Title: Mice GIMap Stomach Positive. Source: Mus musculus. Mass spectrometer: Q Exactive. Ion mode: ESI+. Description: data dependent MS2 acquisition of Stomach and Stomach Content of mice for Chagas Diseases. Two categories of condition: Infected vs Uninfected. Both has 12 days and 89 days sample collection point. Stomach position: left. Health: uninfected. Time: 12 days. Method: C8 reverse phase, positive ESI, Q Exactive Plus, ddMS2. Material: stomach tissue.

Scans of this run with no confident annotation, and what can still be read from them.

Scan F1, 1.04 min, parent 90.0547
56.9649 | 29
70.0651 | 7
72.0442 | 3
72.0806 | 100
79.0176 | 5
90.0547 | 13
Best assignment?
The ion is C3H8NO2+. Much of the strong signal is not assigned to this ion.

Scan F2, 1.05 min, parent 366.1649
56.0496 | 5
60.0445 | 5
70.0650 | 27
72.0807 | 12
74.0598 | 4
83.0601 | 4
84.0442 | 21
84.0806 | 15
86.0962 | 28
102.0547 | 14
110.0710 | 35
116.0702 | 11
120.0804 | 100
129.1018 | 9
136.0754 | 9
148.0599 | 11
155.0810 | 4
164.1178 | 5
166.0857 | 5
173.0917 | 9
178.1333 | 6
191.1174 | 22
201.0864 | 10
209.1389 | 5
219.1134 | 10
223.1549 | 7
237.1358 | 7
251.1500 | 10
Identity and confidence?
C17H24N3O6+; most likely C17H23N3O6 as [M+H]+. No structure assigned.
Assigned peaks: 56.0496 C3H6N+ | 60.0445 C2H6NO+ | 70.0650 C4H8N+ | 72.0807 C4H10N+ | 74.0598 C3H8NO+ | 84.0442 C4H6NO+ | 84.0806 C5H10N+ | 86.0962 C5H12N+ | 102.0547 C4H8NO2+ | 110.0710 C5H8N3+ | 116.0702 C5H10NO2+ | 120.0804 C8H10N+ | 129.1018 C6H13N2O+ | 136.0754 C8H10NO+ | 148.0599 C5H10NO4+ | 155.0810 C7H11N2O2+ | 164.1178 C9H14N3+ | 166.0857 C9H12NO2+ | 173.0917 C7H13N2O3+ loss of C10H11NO3 | 178.1333 C10H16N3+ loss of C7H8O6 | 191.1174 C11H15N2O+ loss of C6H9NO5 | 201.0864 C8H13N2O4+ loss of C9H11NO2 | 251.1500 C14H21NO3+•
Structure candidates for C17H23N3O6 [M+H]+, most likely first: Ala-Phe-Glu, CC(N)C(=O)NC(Cc1ccccc1)C(=O)NC(CCC(=O)O)C(=O)O: 0.08 | Ala-Glu-Phe, CC(N)C(=O)NC(CCC(=O)O)C(=O)NC(Cc1ccccc1)C(=O)O: 0.06 | not listed: 0.86

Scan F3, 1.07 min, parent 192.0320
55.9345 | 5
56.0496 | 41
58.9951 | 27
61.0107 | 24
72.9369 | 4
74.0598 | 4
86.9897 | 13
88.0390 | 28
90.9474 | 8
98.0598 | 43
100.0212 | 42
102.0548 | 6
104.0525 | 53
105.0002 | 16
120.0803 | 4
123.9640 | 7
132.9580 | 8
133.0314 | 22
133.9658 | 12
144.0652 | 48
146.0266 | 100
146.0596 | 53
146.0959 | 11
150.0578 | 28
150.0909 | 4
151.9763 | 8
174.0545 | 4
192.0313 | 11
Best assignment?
C6H10NO4S+; most likely C6H9NO4S as [M+H]+. No structure assigned. Likely class: Carboxylic acids and derivatives.
Assigned peaks: 56.0496 C3H6N+ loss of C3H4O4S | 58.9951 C2H3S+ loss of C4H7NO4 | 61.0107 C2H5S+ loss of C4H5NO4 | 74.0598 C3H8NO+ loss of C3H2O3S | 86.9897 C3H3OS+ loss of C3H7NO3 | 88.0390 C3H6NO2+ loss of C3H4O2S | 98.0598 C5H8NO+ loss of CH2O3S | 100.0212 C4H6NS+ loss of C2H4O4 | 102.0548 C4H8NO2+ loss of C2H2O2S | 104.0525 C4H10NS+ loss of C2O4 | 105.0002 C3H5O2S+ loss of C3H5NO2 | 132.9580 C3HO4S+ loss of C3H9N | 133.0314 C5H9O2S+ loss of CHNO2 | 144.0652 C6H10NO3+ loss of OS | 146.0266 C5H8NO2S+ loss of CH2O2 | 192.0313 precursor
Structure candidates for C6H9NO4S [M+H]+, most likely first: 2-methyl-1,3-thiazolidine-2,4-dicarboxylic acid, CC1(C(=O)O)NC(C(=O)O)CS1: 0.29 | 2-(carboxymethyl)-1,3-thiazolidine-4-carboxylic acid, O=C(O)CC1NC(C(=O)O)CS1: 0.16 | thiomorpholine-3,5-dicarboxylic acid, O=C(O)C1CSCC(C(=O)O)N1: 0.09 | not listed: 0.46

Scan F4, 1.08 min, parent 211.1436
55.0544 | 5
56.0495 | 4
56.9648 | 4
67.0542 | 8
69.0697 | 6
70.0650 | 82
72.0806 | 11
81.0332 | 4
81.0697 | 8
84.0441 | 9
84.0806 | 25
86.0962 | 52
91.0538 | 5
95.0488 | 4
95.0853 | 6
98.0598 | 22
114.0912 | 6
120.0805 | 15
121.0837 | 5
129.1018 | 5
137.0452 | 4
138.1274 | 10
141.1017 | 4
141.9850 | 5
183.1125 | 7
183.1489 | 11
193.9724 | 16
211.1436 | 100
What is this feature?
[M+H]+ of C11H18N2O2; probably Cyclo(proline-leucine), CC(C)CC1NC(=O)C2CCCN2C1=O or a near isomer.
Assigned peaks: 55.0544 C4H7+ loss of C7H12N2O2 | 56.0495 C3H6N+ loss of C8H13NO2 | 67.0542 C5H7+ loss of C6H12N2O2 | 69.0697 C5H9+ loss of C6H10N2O2 | 70.0650 C4H8N+ loss of C7H11NO2 | 72.0806 C4H10N+ loss of C7H9NO2 | 81.0332 C5H5O+ loss of C6H14N2O | 81.0697 C6H9+ loss of C5H10N2O2 | 84.0441 C4H6NO+ loss of C7H13NO | 84.0806 C5H10N+ loss of C6H9NO2 | 86.0962 C5H12N+ loss of C6H7NO2 | 91.0538 C7H7+ loss of C4H12N2O2 | 95.0488 C6H7O+ loss of C5H12N2O | 95.0853 C7H11+ loss of C4H8N2O2 | 98.0598 C5H8NO+ loss of C6H11NO | 114.0912 C6H12NO+ loss of C5H7NO | 120.0805 C8H10N+ loss of C3H9NO2 | 129.1018 C6H13N2O+ loss of C5H6O | 138.1274 C9H16N+ loss of C2H3NO2 | 141.1017 C7H13N2O+ loss of C4H6O | 183.1125 C9H15N2O2+ loss of C2H4 | 183.1489 C10H19N2O+ loss of CO | 211.1436 precursor
Structure candidates for C11H18N2O2 [M+H]+, most likely first: Cyclo(proline-leucine), CC(C)CC1NC(=O)C2CCCN2C1=O: 0.35 | not listed: 0.65

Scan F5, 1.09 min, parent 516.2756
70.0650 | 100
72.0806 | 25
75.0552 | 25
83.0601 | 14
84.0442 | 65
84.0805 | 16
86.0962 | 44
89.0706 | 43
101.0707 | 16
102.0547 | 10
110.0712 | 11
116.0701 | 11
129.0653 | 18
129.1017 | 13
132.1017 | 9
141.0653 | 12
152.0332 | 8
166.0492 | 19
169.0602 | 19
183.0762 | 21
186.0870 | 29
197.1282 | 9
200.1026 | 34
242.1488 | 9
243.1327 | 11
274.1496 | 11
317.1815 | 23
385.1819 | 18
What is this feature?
C21H38N7O8+; most likely C21H37N7O8 as [M+H]+. No structure assigned. This scan alone may not settle the call.
Assigned peaks: 70.0650 C4H8N+ | 72.0806 C4H10N+ | 75.0552 C2H7N2O+ | 83.0601 C4H7N2+ | 84.0442 C4H6NO+ | 84.0805 C5H10N+ | 86.0962 C5H12N+ | 89.0706 C3H9N2O+ | 101.0707 C4H9N2O+ | 102.0547 C4H8NO2+ | 110.0712 C5H8N3+ | 116.0701 C5H10NO2+ | 129.0653 C5H9N2O2+ | 129.1017 C6H13N2O+ | 132.1017 C6H14NO2+ | 141.0653 C6H9N2O2+ | 152.0332 C7H6NO3+ | 166.0492 C8H8NO3+ | 169.0602 C7H9N2O3+ | 183.0762 C8H11N2O3+ | 186.0870 C7H12N3O3+ | 197.1282 C10H17N2O2+ | 200.1026 C8H14N3O3+ | 242.1488 C11H20N3O3+ | 243.1327 C11H19N2O4+ | 274.1496 C10H20N5O4+ | 317.1815 C13H25N4O5+ loss of C8H13N3O3 | 385.1819 C15H25N6O6+ loss of C6H13NO2
Structure candidates for C21H37N7O8 [M+H]+, most likely first: CC(C)CC(NC(=O)C(CCC(N)=O)NC(=O)C(CCC(N)=O)NC(=O)C(N)CCC(N)=O)C(=O)O (in silico): 0.06 | CCC(C)C(NC(=O)C(CCC(N)=O)NC(=O)C(CCC(N)=O)NC(=O)C(N)CCC(N)=O)C(=O)O (in silico): 0.04 | not listed: 0.90

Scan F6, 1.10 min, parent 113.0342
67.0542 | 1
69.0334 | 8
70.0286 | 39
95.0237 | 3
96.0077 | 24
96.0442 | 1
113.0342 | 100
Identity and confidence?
Tentatively Uracil, O=c1cc[nH]c(=O)[nH]1 or a related isomer (C4H4N2O2, [M+H]+). Likely class: Diazines.
Assigned peaks: 70.0286 C3H4NO+ loss of HNCO | 95.0237 C4H3N2O+ loss of H2O | 96.0077 C4H2NO2+ loss of NH3 | 113.0342 precursor
Structure candidates for C4H4N2O2 [M+H]+, most likely first: Uracil, O=c1cc[nH]c(=O)[nH]1: 0.40 | not listed: 0.60

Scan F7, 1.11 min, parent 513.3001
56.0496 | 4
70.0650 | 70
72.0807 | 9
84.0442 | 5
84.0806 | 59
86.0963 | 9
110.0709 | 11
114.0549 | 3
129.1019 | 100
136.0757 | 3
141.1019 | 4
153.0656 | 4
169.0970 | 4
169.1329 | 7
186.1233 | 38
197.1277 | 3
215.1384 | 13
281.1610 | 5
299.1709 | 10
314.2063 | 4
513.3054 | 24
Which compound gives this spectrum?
Small ions: 169.1329 C9H17N2O+, 129.1019 C6H13N2O+, 110.0709 C5H8N3+, 86.0963 C5H12N+, 84.0806 C5H10N+, 84.0442 C4H6NO+, 72.0807 C4H10N+, 70.0650 C4H8N+. Possible markers: 84.0806 (lysine or pipecolate immonium), 70.0650 (proline immonium).

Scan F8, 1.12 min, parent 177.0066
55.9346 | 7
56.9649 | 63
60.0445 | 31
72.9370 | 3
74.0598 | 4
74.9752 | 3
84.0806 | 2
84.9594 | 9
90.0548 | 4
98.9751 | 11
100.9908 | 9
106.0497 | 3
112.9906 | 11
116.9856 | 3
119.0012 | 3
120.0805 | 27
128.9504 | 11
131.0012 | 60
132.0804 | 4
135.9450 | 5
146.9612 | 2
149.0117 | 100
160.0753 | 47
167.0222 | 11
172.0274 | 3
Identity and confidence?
Likely calcium adduct ion: CaC4H9O5+.
